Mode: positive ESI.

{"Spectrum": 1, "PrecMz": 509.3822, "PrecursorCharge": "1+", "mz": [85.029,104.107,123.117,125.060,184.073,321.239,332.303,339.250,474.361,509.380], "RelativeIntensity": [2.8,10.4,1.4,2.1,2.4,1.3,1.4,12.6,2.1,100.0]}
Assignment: Low-mass fragments fit 125.060 C7H9O2+, 123.117 C9H15+, 104.107 C5H14NO+, 85.029 C4H5O2+. No confident formula. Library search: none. RT = 55.0 min

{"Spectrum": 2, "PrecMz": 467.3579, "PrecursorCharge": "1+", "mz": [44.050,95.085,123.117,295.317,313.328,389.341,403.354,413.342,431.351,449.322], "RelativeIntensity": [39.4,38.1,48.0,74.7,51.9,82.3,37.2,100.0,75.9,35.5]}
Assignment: Low-mass fragments fit 123.117 C9H15+, 95.085 C7H11+, 44.050 C2H6N+. No confident formula. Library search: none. RT = 55.0 min

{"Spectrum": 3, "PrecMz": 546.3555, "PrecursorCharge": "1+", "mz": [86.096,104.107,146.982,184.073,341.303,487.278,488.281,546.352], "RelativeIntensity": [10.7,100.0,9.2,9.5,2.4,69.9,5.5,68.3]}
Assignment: Ion C26H54NNaO7P+, likely [M+Na]+ of C26H54NO7P; structure open. Likely class: Glycerophospholipids. Estimated probability 0.97. RT = 55.0 min.
Peak assignments: 546.352 = precursor | 487.278 = C23H45NaO7P+ (loss of C3H9N) | 146.982 = C2H5NaO4P+ | 104.107 = C5H14NO+ | 86.096 = C5H12N+

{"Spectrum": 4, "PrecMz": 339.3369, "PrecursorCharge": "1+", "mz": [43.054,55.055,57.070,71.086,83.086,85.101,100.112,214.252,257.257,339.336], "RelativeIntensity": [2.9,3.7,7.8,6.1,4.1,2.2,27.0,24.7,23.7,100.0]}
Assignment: Likely 1-cyclohexyl-3-tetradecylurea, CCCCCCCCCCCCCCNC(=O)NC1CCCCC1 or a close isomer (C21H42N2O, [M+H]+). Likely class: Organic carbonic acids and derivatives. Estimated probability 0.77. RT = 55.1 min.
Structure candidates for C21H42N2O [M+H]+, most likely first: 1-cyclohexyl-3-tetradecylurea, CCCCCCCCCCCCCCNC(=O)NC1CCCCC1, p=0.77 | something else, p=0.23
Peak assignments: 339.336 = precursor | 257.257 = C15H33N2O+ (loss of C6H10) | 214.252 = C14H32N+ (loss of C7H11NO) | 100.112 = C6H14N+ | 85.101 = C6H13+ | 83.086 = C6H11+ | 57.070 = C4H9+ | 55.055 = C4H7+ | 43.054 = C3H7+

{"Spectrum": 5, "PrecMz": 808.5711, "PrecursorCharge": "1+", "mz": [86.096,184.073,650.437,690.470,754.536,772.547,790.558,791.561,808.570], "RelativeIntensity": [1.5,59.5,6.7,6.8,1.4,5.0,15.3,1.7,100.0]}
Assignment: Ion C42H83NO11P+, likely [M+H]+ of C42H82NO11P; structure open. Likely class: Glycerophospholipids. Estimated probability 0.76. RT = 55.1 min.
Structure candidates for C42H82NO11P [M+H]+, most likely first: CCCCCCCCCCCCCCCC(=O)OCC(COP(=O)([O-])OCC[N+](C)(C)C)OC(=O)CCCCCCCC1OOC(CCCCCCCC)O1, p=0.44 | something else, p=0.56
Peak assignments: 808.570 = precursor | 790.558 = C42H81NO10P+ (loss of H2O) | 772.547 = C42H79NO9P+ (loss of 2 H2O) | 690.470 = C36H69NO9P+ (loss of C6H14O2) | 650.437 = C33H65NO9P+ (loss of C9H18O2) | 184.073 = C5H15NO4P+

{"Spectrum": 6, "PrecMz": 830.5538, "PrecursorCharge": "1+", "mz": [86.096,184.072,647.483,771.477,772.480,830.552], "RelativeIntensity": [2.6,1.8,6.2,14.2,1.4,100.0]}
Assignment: Tentative composition C42H82NNaO11P+. Likely class: Glycerophospholipids. This ion alone may not settle the call. Estimated probability 0.73. RT = 55.1 min.
Peak assignments: 830.552 = precursor | 771.477 = C39H73NaO11P+ (loss of C3H9N) | 647.483 = C37H68NaO7+ (loss of C5H14NO4P) | 86.096 = C5H12N+

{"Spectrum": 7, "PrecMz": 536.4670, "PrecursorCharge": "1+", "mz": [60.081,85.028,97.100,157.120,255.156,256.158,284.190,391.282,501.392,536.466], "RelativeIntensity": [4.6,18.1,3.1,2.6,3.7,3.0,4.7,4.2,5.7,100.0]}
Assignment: Low-mass fragments fit 97.100 C7H13+, 85.028 C4H5O2+, 60.081 C3H10N+. No confident formula. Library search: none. RT = 55.2 min

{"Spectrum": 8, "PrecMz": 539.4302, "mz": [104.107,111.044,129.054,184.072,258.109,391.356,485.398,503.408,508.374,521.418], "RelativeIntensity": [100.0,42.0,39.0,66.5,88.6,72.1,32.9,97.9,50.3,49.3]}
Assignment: Precursor loses H2O to 521.418, 2 H2O to 503.408, 3 H2O to 485.398. Low-mass fragments fit 104.107 C5H14NO+. No confident formula. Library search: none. RT = 55.2 min

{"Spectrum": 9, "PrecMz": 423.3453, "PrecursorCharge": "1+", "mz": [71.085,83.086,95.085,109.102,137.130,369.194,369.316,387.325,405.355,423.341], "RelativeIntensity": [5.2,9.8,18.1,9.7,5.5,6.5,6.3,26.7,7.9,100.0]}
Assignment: Precursor loses 2 H2O to 387.325. Low-mass fragments fit 95.085 C7H11+, 83.086 C6H11+, 71.085 C5H11+. Tentative formulas, best first: C26H47O4+ (score 0.29, explains 50%). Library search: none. RT = 55.2 min

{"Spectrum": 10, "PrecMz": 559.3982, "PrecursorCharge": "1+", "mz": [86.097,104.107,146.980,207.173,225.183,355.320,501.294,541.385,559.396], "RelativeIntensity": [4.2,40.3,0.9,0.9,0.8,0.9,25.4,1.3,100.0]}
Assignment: Low-mass fragments fit 104.107 C5H14NO+, 86.097 C5H12N+. No confident formula. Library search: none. RT = 55.2 min

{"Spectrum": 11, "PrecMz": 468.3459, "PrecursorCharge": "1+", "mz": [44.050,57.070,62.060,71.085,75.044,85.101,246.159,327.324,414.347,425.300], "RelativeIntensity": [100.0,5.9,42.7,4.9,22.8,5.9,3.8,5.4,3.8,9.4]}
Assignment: Low-mass fragments fit 85.101 C6H13+, 75.044 C3H7O2+, 62.060 C2H8NO+, 57.070 C4H9+, 44.050 C2H6N+. Tentative formulas, best first: C23H51NO6P+ (score 0.28, explains 81%). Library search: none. RT = 55.3 min

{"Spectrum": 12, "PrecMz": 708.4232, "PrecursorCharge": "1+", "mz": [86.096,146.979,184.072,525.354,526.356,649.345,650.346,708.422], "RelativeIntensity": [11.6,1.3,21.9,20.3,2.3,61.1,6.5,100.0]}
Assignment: Tentative composition C36H64NNaO9P+. Estimated probability 0.65. RT = 55.3 min.
Structure candidates for C36H64NO9P [M+Na]+, most likely first: CCCCCCCCCCCCCCCC(=O)OCC(COP(=O)([O-])OCC[N+](C)(C)C)OC(=O)CCCCCOc1ccccc1 (in silico), p=0.13 | something else, p=0.87
Peak assignments: 708.422 = precursor | 649.345 = C33H55NaO9P+ (loss of C3H9N) | 86.096 = C5H12N+

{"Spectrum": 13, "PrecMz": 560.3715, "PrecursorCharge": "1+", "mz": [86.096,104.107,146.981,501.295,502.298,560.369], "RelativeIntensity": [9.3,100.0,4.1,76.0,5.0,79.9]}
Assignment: Ion C27H56NNaO7P+, likely [M+Na]+ of C27H56NO7P; structure open. Likely class: Glycerophospholipids. Estimated probability 0.97. RT = 55.3 min.
Peak assignments: 560.369 = precursor | 501.295 = C24H47NaO7P+ (loss of C3H9N) | 146.981 = C2H5NaO4P+ | 104.107 = C5H14NO+ | 86.096 = C5H12N+

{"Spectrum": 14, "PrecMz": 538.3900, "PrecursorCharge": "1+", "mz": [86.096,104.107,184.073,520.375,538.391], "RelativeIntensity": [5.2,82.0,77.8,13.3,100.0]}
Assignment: Low-mass fragments fit 104.107 C5H14NO+, 86.096 C5H12N+. No confident formula. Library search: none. RT = 55.4 min

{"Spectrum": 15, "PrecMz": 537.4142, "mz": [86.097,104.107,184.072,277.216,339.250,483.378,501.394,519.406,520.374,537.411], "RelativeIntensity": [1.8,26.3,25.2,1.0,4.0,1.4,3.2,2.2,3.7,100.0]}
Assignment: Precursor loses 2 H2O to 501.394. Low-mass fragments fit 104.107 C5H14NO+, 86.097 C5H12N+. No confident formula. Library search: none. RT = 55.4 min

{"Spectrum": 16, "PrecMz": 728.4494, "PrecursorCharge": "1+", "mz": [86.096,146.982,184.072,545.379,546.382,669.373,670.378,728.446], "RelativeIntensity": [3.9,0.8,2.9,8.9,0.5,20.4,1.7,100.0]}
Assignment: A weak lead: PC 28:2;O2, C36H68NO10P, [M+Na]+. Estimated probability 0.52. RT = 55.5 min.
Peak assignments: 728.446 = precursor | 669.373 = C33H59NaO10P+ (loss of C3H9N) | 184.072 = C9H12O4+• | 86.096 = C5H12N+

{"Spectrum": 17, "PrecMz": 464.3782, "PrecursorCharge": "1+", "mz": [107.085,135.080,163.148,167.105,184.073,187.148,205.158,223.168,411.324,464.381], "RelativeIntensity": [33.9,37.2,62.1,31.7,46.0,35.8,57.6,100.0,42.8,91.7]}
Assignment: Low-mass fragments fit 163.148 C12H19+, 135.080 C9H11O+, 107.085 C8H11+. Tentative formulas, best first: C25H54NO4S+ (score 0.09, explains 90%). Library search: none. RT = 55.5 min

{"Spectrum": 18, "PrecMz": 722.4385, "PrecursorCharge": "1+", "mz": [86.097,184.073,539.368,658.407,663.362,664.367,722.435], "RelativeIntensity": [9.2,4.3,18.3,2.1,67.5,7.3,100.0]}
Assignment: Precursor loses C3H9N to 663.362. Low-mass fragments fit 86.097 C5H12N+. No confident formula. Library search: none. RT = 55.6 min

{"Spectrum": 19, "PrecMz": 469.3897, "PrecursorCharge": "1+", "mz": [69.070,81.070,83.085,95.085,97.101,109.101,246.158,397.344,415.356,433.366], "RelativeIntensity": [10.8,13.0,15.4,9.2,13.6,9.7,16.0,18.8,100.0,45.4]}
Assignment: Precursor loses 2 H2O to 433.366, 3 H2O to 415.356. Tentative formulas, best first: C28H53O5+ (score 0.61, explains 87%). Top candidate: [M+H]+ of C28H52O5. If C28H53O5+: peaks explained: 433.366 C28H49O3+, 415.356 C28H47O2+, 397.344 C28H45O+, 109.101 C8H13+, 97.101 C7H13+, 95.085 C7H11+, 83.085 C6H11+, 81.070 C6H9+, 69.070 C5H9+. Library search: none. RT = 55.7 min

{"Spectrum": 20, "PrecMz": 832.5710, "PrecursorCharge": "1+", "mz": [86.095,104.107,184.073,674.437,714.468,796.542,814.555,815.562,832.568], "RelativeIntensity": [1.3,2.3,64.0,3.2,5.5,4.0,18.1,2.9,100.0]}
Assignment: Ion C44H83NO11P+, likely [M+H]+ of C44H82NO11P; structure open. Likely class: Glycerophospholipids. Estimated probability 0.98. RT = 55.9 min.
Structure candidates for C44H82NO11P [M+H]+, most likely first: p-isopgf2-pc, CCCCCCCCCCCCCCCC(=O)OCC(COP(=O)([O-])OCC[N+](C)(C)C)OC(=O)CCCC=CCC1C(O)CC(O)C1C=CC(O)CCCCC, p=0.16 | CCCCCCCCCCCCCCCC(=O)OC(COC(=O)CCCC=CCC1C(O)CC(O)C1C=CC(O)CCCCC)COP(=O)([O-])OCC[N+](C)(C)C, p=0.10 | something else, p=0.74
Peak assignments: 832.568 = precursor | 814.555 = C44H81NO10P+ (loss of H2O) | 714.468 = C38H69NO9P+ (loss of C6H14O2) | 674.437 = C35H65NO9P+ (loss of C9H18O2) | 184.073 = C5H15NO4P+

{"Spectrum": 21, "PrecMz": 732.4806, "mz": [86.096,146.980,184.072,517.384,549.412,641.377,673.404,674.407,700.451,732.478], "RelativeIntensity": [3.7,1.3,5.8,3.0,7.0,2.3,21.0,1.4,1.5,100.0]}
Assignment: Precursor loses C3H9N to 673.404. Low-mass fragments fit 86.096 C5H12N+. No confident formula. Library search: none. RT = 56.2 min

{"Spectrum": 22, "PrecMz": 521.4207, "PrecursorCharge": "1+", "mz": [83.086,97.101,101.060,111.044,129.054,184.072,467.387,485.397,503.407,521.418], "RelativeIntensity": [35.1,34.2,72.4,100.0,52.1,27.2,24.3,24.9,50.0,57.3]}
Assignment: Tentative composition C32H57O5+. A better scan would help confirm this. Estimated probability 0.69. RT = 56.2 min.
Peak assignments: 521.418 = precursor | 503.407 = C32H55O4+ (loss of H2O) | 485.397 = C32H53O3+ (loss of 2 H2O) | 467.387 = C32H51O2+ (loss of 3 H2O) | 184.072 = C9H12O4+• | 129.054 = C6H9O3+ | 111.044 = C6H7O2+ | 101.060 = C5H9O2+ | 97.101 = C7H13+ | 83.086 = C6H11+

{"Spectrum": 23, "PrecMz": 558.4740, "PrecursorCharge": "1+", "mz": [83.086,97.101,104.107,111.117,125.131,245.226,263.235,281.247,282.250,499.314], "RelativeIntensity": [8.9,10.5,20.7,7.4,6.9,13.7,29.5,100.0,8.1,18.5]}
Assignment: Tentative composition C32H64NO6+. Estimated probability 0.87. RT = 56.2 min.
Peak assignments: 281.247 = C18H33O2+ | 245.226 = C18H29+ | 125.131 = C9H17+ | 111.117 = C8H15+ | 97.101 = C7H13+ | 83.086 = C6H11+

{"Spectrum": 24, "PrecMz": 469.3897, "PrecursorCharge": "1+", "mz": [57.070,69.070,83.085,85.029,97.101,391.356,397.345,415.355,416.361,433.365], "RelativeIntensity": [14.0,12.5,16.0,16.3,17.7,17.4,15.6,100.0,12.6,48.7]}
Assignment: Tentative formulas, best first: C28H53O5+ (score 0.61, explains 87%). Top candidate: [M+H]+ of C28H52O5. If C28H53O5+: peaks explained: 433.365 C28H49O3+, 415.355 C28H47O2+, 397.345 C28H45O+, 391.356 C26H47O2+, 97.101 C7H13+, 85.029 C4H5O2+, 83.085 C6H11+, 69.070 C5H9+, 57.070 C4H9+. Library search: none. RT = 56.3 min

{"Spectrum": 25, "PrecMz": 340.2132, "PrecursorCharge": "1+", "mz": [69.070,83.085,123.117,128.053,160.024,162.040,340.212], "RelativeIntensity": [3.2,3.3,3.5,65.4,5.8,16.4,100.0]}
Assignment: Tentative formulas, best first: C19H34NS2+ (score 0.58, explains 95%). Top candidate: [M+H]+ of C19H33NS2. If C19H34NS2+: fragments: 162.040 C6H12NS2+, 160.024 C6H10NS2+, 128.053 C6H10NS+, 123.117 C9H15+, 83.085 C6H11+, 69.070 C5H9+. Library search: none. RT = 56.3 min

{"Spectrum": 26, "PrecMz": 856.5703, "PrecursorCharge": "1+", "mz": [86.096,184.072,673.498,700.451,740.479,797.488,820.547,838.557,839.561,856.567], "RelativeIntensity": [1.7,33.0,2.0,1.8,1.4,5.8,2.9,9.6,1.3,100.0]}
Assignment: Tentative composition C46H83NO11P+. Estimated probability 0.79. RT = 56.3 min.
Peak assignments: 856.567 = precursor | 838.557 = C46H81NO10P+ (loss of H2O) | 820.547 = C46H79NO9P+ (loss of 2 H2O) | 700.451 = C37H67NO9P+ (loss of C9H16O2) | 673.498 = C34H74O10P+ (loss of C12H9NO) | 184.072 = C5H15NO4P+ | 86.096 = C5H12N+

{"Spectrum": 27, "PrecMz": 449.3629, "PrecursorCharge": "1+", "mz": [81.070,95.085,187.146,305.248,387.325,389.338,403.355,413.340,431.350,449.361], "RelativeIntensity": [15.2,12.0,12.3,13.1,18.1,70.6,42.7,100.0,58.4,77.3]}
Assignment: Ion formula C28H49O4+; adduct and structure open. A better scan would help confirm this. Estimated probability 0.94. RT = 56.5 min.
Structure candidates for C28H48O4 [M+H]+, most likely first: Typhasterol, CC(C)C(C)C(O)C(O)C(C)C1CCC2C3CC(=O)C4CC(O)CCC4(C)C3CCC12C, p=0.22 | CC(C)CCCC(C)C1CCC2C3CC(=O)C4(O)CC(CO)CC(O)C4(C)C3CCC12C, p=0.08 | CC(CCC(C)C(C)(C)O)C1CCC2C3CC(=O)C4(O)CC(O)CCC4(C)C3CCC12C, p=0.07 | CC(C)C(C)CC(O)C(C)C1CCC2C3CC(=O)C4CC(O)C(O)CC4(C)C3CCC12C, p=0.04 | something else, p=0.59
Peak assignments: 449.361 = precursor | 431.350 = C28H47O3+ (loss of H2O) | 413.340 = C28H45O2+ (loss of 2 H2O) | 403.355 = C27H47O2+ (loss of CH2O2) | 387.325 = C26H43O2+ (loss of C2H6O2) | 305.248 = C20H33O2+ (loss of C8H16O2) | 95.085 = C7H11+ | 81.070 = C6H9+

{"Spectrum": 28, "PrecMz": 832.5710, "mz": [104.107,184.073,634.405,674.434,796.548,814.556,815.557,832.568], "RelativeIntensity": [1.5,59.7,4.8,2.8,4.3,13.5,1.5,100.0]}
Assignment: Ion C44H83NO11P+, likely [M+H]+ of C44H82NO11P; structure open. Likely class: Glycerophospholipids. Estimated probability 0.98. RT = 56.5 min.
Structure candidates for C44H82NO11P [M+H]+, most likely first: p-isopgf2-pc, CCCCCCCCCCCCCCCC(=O)OCC(COP(=O)([O-])OCC[N+](C)(C)C)OC(=O)CCCC=CCC1C(O)CC(O)C1C=CC(O)CCCCC, p=0.16 | CCCCCCCCCCCCCCCC(=O)OC(COC(=O)CCCC=CCC1C(O)CC(O)C1C=CC(O)CCCCC)COP(=O)([O-])OCC[N+](C)(C)C, p=0.10 | something else, p=0.74
Peak assignments: 832.568 = precursor | 814.556 = C44H81NO10P+ (loss of H2O) | 796.548 = C44H79NO9P+ (loss of 2 H2O) | 634.405 = C32H61NO9P+ (loss of C12H22O2) | 184.073 = C5H15NO4P+

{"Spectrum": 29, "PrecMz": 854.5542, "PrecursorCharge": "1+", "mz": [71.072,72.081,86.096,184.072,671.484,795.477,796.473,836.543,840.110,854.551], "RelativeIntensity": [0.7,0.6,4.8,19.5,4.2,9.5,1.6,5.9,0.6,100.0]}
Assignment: Tentative composition C44H82NNaO11P+. This ion alone may not settle the call. Estimated probability 0.87. RT = 56.6 min.
Peak assignments: 854.551 = precursor | 836.543 = C44H80NNaO10P+ (loss of H2O) | 796.473 = C40H72NNaO11P+ (loss of C4H10) | 795.477 = C41H73NaO11P+ (loss of C3H9N) | 86.096 = C5H12N+

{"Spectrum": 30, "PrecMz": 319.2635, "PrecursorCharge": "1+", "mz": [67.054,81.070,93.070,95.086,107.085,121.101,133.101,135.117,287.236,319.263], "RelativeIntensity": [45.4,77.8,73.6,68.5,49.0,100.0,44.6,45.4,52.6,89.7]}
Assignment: A weak lead: FA 20:3;O methyl ester, C21H36O3, [M+H-H2O]+. Estimated probability 0.74. RT = 56.6 min.
Peak assignments: 319.263 = precursor | 287.236 = C20H31O+ (loss of CH4O) | 135.117 = C10H15+ (loss of C11H20O2) | 133.101 = C10H13+ (loss of C11H22O2) | 121.101 = C9H13+ (loss of C12H22O2) | 107.085 = C8H11+ | 95.086 = C7H11+ | 93.070 = C7H9+ | 81.070 = C6H9+ | 67.054 = C5H7+

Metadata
Sample origin: Homo sapiens
Mass spectrometer: 6545 Q-TOF LC/MS
Data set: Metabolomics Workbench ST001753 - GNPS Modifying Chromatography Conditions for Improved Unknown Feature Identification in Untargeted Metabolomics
